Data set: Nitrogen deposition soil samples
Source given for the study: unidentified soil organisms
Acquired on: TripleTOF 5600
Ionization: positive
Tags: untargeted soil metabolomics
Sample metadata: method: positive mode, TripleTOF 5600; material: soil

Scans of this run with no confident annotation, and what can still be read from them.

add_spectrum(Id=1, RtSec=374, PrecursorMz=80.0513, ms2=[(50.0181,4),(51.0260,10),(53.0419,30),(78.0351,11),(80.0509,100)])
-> Composition C5H6N+; not identified further.

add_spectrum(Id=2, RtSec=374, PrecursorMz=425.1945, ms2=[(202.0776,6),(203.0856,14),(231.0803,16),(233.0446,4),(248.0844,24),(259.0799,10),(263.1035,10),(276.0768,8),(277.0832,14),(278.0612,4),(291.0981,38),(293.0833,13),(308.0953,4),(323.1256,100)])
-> Best ion formula, uncertain: C25H29O6+.
Annotated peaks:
  m/z 203.0856 C16H11+
  m/z 231.0803 C17H11O+
  m/z 233.0446 C12H9O5+
  m/z 277.0832 C18H13O3+
  m/z 293.0833 C18H13O4+
  m/z 323.1256 C20H19O4+

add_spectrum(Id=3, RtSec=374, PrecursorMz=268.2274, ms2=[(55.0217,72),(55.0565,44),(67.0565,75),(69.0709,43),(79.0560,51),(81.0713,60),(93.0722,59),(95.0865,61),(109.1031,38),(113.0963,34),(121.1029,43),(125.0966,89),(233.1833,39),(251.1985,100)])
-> Composition C16H30NO2+; not identified further. This scan alone may not settle the call.
Annotated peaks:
  m/z 69.0709 C5H9+
  m/z 81.0713 C6H9+
  m/z 95.0865 C7H11+
  m/z 113.0963 C7H13O+
  m/z 121.1029 C9H13+
  m/z 125.0966 C8H13O+
  m/z 251.1985 C16H27O2+

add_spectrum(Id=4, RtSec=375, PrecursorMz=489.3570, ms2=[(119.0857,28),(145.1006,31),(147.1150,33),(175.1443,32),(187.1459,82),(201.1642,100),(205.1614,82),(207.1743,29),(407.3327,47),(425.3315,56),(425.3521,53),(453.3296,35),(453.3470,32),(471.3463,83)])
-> Ion C30H49O5+, likely [M+H]+ of C30H48O5; structure open.

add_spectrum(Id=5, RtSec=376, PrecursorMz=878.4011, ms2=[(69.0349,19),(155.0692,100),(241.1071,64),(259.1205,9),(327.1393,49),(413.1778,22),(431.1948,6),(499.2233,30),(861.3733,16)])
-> Best ion formula, uncertain: C40H64NO20+.
Annotated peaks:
  m/z 69.0349 C4H5O+
  m/z 155.0692 C8H11O3+
  m/z 241.1071 C12H17O5+
  m/z 327.1393 C23H19O2+
  m/z 861.3733 C40H61O20+

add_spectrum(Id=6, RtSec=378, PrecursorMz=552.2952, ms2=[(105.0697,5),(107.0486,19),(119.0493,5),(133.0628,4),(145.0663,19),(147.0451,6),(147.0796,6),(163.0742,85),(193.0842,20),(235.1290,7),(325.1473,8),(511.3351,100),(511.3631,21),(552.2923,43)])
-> Best ion formula, uncertain: C32H42NO7+. This scan alone may not settle the call.
Annotated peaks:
  m/z 105.0697 C8H9+
  m/z 107.0486 C7H7O+
  m/z 119.0493 C8H7O+
  m/z 145.0663 C10H9O+
  m/z 147.0451 C9H7O2+
  m/z 147.0796 C10H11O+
  m/z 163.0742 C10H11O2+
  m/z 193.0842 C11H13O3+
  m/z 552.2923 C32H42NO7+ (precursor)

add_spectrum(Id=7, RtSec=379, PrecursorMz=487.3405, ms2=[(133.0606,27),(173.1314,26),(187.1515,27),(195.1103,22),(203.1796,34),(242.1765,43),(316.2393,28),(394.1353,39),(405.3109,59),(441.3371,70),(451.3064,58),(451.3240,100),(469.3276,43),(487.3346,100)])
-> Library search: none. No confident formula. Losses from the precursor: H2O to 469.3276, CH2O2 to 441.3371.

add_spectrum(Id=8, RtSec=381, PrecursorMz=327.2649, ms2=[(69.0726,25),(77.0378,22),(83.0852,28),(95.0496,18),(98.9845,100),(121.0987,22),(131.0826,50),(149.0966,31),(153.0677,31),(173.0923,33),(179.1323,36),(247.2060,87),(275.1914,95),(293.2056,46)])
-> Best ion formula, uncertain: C18H35N2O3+. This ion alone may not settle the call.

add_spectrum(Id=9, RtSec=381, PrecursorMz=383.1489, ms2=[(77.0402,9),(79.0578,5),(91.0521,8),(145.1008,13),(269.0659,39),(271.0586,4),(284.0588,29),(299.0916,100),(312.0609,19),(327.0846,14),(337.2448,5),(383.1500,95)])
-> Ion C22H23O6+, likely [M+H]+ of C22H22O6; structure open. This scan alone may not settle the call.
Annotated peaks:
  m/z 77.0402 C6H5+
  m/z 145.1008 C11H13+
  m/z 271.0586 C15H11O5+
  m/z 299.0916 C17H15O5+
  m/z 327.0846 C18H15O6+
  m/z 383.1500 C22H23O6+ (precursor)

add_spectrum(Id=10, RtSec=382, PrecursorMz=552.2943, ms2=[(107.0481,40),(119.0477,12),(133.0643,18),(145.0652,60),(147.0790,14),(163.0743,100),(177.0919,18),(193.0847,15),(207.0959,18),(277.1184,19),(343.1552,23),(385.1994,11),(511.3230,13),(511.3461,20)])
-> Best ion formula, uncertain: C32H42NO7+.
Annotated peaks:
  m/z 107.0481 C7H7O+
  m/z 119.0477 C8H7O+
  m/z 133.0643 C9H9O+
  m/z 145.0652 C10H9O+
  m/z 147.0790 C10H11O+
  m/z 163.0743 C10H11O2+
  m/z 177.0919 C11H13O2+
  m/z 193.0847 C11H13O3+
  m/z 343.1552 C20H23O5+
  m/z 385.1994 C23H29O5+

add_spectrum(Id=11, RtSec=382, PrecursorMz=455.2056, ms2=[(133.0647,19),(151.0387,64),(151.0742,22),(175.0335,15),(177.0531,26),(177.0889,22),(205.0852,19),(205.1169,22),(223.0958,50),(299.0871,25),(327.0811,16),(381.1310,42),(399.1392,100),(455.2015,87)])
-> Best ion formula, uncertain: C24H32NaO7+. Class: Dibenzylbutane lignans.
Annotated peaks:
  m/z 133.0647 C9H9O+
  m/z 151.0387 C8H7O3+
  m/z 177.0889 C9H14NaO2+
  m/z 299.0871 C15H16NaO5+
  m/z 327.0811 C16H16NaO6+
  m/z 381.1310 C20H22NaO6+
  m/z 399.1392 C20H24NaO7+
  m/z 455.2015 C24H32NaO7+ (precursor)

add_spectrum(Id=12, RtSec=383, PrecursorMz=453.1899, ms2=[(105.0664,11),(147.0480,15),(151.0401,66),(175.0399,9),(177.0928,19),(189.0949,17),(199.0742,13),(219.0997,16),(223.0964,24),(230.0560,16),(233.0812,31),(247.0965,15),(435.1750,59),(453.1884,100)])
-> Ion C26H29O7+, likely [M+H]+ of C26H28O7; structure open. This scan alone may not settle the call.
Annotated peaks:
  m/z 151.0401 C8H7O3+
  m/z 175.0399 C10H7O3+
  m/z 177.0928 C11H13O2+
  m/z 199.0742 C13H11O2+
  m/z 219.0997 C13H15O3+
  m/z 223.0964 C12H15O4+
  m/z 233.0812 C13H13O4+
  m/z 247.0965 C14H15O4+
  m/z 453.1884 C26H29O7+ (precursor)

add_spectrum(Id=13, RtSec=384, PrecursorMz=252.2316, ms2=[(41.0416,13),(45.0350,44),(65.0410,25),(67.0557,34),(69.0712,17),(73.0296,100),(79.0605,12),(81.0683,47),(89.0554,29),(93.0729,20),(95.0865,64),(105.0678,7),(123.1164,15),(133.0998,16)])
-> Composition C16H30NO+; not identified further.
Annotated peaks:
  m/z 45.0350 C2H5O+
  m/z 67.0557 C5H7+
  m/z 69.0712 C5H9+
  m/z 81.0683 C6H9+
  m/z 95.0865 C7H11+
  m/z 123.1164 C9H15+
  m/z 133.0998 C10H13+

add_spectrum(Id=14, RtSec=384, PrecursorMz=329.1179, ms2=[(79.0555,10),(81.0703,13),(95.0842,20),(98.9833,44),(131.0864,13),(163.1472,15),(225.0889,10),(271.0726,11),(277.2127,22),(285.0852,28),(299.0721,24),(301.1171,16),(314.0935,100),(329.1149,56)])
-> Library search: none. No confident formula. Low-mass fragments fit 81.0703 C6H9+, 79.0555 C6H7+.

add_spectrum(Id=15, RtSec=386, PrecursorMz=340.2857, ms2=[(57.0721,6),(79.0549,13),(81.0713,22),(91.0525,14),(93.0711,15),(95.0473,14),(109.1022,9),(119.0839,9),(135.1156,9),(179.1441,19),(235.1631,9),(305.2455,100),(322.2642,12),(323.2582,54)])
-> Ion C20H38NO3+, likely [M+NH4]+ of C20H34O3; structure open. Class: Hydroxy acids and derivatives.
Annotated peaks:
  m/z 79.0549 C6H7+
  m/z 81.0713 C6H9+
  m/z 91.0525 C7H7+
  m/z 93.0711 C7H9+
  m/z 109.1022 C8H13+
  m/z 119.0839 C9H11+
  m/z 135.1156 C10H15+
  m/z 179.1441 C12H19O+
  m/z 305.2455 C20H33O2+
  m/z 323.2582 C20H35O3+
Candidates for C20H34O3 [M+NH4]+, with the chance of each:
  0.21 9-(5-heptylfuran-2-yl)nonanoic acid, CCCCCCCc1ccc(CCCCCCCCC(=O)O)o1
  0.06 9-(5-hexyl-3-methylfuran-2-yl)nonanoic acid, CCCCCCc1cc(C)c(CCCCCCCCC(=O)O)o1
  0.73 something else
